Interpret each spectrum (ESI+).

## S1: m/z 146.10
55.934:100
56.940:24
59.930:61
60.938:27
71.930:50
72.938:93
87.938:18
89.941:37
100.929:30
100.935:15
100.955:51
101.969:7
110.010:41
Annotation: Reads as inorganic or metal-containing ion. Confidence 0.80. Observed at 175 s.

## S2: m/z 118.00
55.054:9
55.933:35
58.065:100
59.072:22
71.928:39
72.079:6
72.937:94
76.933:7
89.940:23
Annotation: Reads as inorganic or metal-containing ion. Confidence 0.80. Observed at 175 s.

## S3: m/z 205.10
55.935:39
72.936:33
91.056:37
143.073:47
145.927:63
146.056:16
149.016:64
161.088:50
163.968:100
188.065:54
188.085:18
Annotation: Reads as inorganic or metal-containing ion. This scan alone may not settle the call. Confidence 0.78. The spectrum may be mixed. Observed at 175 s.

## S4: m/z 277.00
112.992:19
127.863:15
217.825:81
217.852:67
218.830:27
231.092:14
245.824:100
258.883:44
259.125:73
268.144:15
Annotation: Reads as inorganic or metal-containing ion. This scan alone may not settle the call. Confidence 0.78. Observed at 175 s.

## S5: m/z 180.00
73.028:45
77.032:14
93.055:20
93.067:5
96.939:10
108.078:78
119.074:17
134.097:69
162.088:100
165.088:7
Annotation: Reads as inorganic or metal-containing ion. This scan alone may not settle the call. Confidence 0.78. Observed at 175 s.

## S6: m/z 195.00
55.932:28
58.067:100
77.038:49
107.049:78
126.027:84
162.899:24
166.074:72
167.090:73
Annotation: Reads as inorganic or metal-containing ion. This scan alone may not settle the call. Confidence 0.78. Observed at 175 s.

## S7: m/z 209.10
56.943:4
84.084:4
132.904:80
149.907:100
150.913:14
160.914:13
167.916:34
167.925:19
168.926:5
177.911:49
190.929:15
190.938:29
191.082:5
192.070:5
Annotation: Reads as inorganic or metal-containing ion. Confidence 0.80. Observed at 176 s.

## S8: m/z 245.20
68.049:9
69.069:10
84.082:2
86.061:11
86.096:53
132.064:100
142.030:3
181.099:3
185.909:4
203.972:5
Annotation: Reads as inorganic or metal-containing ion. This scan alone may not settle the call. Confidence 0.78. The spectrum may be mixed. Observed at 176 s.

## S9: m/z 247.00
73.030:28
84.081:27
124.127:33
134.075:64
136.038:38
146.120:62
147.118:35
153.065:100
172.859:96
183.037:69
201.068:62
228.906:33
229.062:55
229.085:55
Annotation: Reads as inorganic or metal-containing ion. This scan alone may not settle the call. Confidence 0.78. Observed at 176 s.

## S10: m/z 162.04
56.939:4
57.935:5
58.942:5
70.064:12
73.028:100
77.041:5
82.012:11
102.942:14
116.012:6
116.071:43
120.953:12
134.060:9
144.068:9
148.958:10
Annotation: Not annotated. Observed at 176 s.

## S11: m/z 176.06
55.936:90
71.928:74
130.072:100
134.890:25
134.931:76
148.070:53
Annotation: Reads as inorganic or metal-containing ion. This scan alone may not settle the call. Confidence 0.78. Observed at 176 s.

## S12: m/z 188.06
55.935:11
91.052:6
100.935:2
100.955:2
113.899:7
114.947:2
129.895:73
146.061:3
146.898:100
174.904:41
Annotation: Reads as inorganic or metal-containing ion. Confidence 0.80. Observed at 176 s.

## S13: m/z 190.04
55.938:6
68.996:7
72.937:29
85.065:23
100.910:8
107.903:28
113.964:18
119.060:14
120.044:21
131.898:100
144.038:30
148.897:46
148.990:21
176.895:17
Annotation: Reads as inorganic or metal-containing ion. Confidence 0.80. Observed at 176 s.

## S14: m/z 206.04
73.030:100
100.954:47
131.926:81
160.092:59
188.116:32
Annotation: Reads as inorganic or metal-containing ion. This scan alone may not settle the call. Confidence 0.78. Observed at 176 s.

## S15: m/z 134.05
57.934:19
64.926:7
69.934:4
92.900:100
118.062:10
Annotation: Reads as inorganic or metal-containing ion. This scan alone may not settle the call. Confidence 0.78. Observed at 177 s.

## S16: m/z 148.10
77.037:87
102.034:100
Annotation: Reads as inorganic or metal-containing ion. This scan alone may not settle the call. Confidence 0.78. The spectrum may be mixed. Observed at 177 s.

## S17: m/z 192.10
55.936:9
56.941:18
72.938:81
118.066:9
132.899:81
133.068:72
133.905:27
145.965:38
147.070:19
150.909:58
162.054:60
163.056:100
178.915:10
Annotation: Reads as inorganic or metal-containing ion. This scan alone may not settle the call. Confidence 0.78. Observed at 177 s.

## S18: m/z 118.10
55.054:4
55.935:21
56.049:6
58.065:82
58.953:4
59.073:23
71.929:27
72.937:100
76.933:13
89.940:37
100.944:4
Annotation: Unknown. Observed at 177 s.

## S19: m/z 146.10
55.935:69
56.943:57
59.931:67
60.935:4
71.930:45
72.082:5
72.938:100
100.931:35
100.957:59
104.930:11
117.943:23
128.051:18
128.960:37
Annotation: Reads as inorganic or metal-containing ion. Confidence 0.80. Observed at 177 s.

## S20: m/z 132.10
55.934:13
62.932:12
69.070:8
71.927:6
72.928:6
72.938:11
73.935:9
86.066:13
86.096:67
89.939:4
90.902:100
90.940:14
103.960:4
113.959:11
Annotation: Unassigned. The spectrum may be mixed. Observed at 177 s.

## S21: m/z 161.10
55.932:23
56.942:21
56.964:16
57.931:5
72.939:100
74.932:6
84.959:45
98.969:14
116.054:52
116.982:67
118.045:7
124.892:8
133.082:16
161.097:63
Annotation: Reads as inorganic or metal-containing ion. This scan alone may not settle the call. Confidence 0.78. Observed at 177 s.

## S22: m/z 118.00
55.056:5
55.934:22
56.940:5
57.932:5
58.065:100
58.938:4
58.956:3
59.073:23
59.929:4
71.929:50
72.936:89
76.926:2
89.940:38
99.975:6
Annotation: Reads as inorganic or metal-containing ion. Confidence 0.80. Observed at 177 s.

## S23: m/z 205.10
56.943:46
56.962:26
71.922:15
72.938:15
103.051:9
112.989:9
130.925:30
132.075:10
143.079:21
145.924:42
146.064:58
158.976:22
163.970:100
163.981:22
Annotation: Reads as inorganic or metal-containing ion. This scan alone may not settle the call. Confidence 0.78. The spectrum may be mixed. Observed at 177 s.

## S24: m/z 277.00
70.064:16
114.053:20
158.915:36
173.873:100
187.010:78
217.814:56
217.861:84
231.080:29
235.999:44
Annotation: Reads as inorganic or metal-containing ion. This scan alone may not settle the call. Confidence 0.78. The spectrum may be mixed. Observed at 178 s.

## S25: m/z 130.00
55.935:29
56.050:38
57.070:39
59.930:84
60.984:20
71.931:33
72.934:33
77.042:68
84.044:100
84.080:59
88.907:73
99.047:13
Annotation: Reads as inorganic or metal-containing ion. This scan alone may not settle the call. Confidence 0.78. Observed at 178 s.

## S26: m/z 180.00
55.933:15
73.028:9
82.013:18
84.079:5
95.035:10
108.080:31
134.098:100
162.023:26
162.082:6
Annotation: Reads as inorganic or metal-containing ion. This scan alone may not settle the call. Confidence 0.78. Observed at 178 s.

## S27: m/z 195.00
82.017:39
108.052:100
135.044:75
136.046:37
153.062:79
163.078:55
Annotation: Reads as inorganic or metal-containing ion. This scan alone may not settle the call. Confidence 0.78. Observed at 178 s.

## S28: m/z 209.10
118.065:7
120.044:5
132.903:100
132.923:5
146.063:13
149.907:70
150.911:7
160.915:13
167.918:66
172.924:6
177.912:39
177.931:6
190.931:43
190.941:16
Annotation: Reads as inorganic or metal-containing ion. Confidence 0.80. Observed at 178 s.

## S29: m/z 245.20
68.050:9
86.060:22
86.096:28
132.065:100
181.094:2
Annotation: Reads as inorganic or metal-containing ion. This scan alone may not settle the call. Confidence 0.78. Observed at 178 s.

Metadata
Sample origin: Mus musculus
MS platform: ABI Sciex 5600 TripleTOF
This injection: genotype: wild type; treatment: PCB126; material: serum; chromatography: Reversed phase; ACQUITY UPLC BEH C18 (100 x 2.1mm,1.7um)
Project: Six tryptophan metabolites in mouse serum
